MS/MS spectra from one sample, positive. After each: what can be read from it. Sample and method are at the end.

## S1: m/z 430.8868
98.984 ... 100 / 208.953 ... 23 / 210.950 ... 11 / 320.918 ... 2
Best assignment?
Likely inorganic or metal-containing ion. Estimated probability 0.80. Retention time: 0.1 min.

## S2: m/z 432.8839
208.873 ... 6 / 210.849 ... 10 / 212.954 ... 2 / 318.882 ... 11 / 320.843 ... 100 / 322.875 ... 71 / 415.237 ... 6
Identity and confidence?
Likely inorganic or metal-containing ion. Estimated probability 0.80. Retention time: 0.1 min.

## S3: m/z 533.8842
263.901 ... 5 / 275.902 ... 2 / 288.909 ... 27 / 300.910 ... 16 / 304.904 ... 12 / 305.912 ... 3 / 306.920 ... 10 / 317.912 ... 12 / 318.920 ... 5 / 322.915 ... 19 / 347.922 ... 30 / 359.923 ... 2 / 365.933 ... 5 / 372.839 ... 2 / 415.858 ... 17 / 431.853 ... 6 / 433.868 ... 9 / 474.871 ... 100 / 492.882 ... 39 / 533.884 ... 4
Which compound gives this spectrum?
Likely inorganic or metal-containing ion. Estimated probability 0.80. Retention time: 0.1 min.

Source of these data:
Sample origin: Homo sapiens
Acquired on: LTQ Orbitrap Velos
Method: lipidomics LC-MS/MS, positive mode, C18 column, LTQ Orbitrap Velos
Time: 0 h
Strain: Calu-3
Extract: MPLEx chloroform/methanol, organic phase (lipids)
Material: cultured lung cells, lipid extract
Treatment: pandemic H1N1 influenza virus (Cal04)
Study: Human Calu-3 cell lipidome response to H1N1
Keywords: omics, lipidomics, H7N9
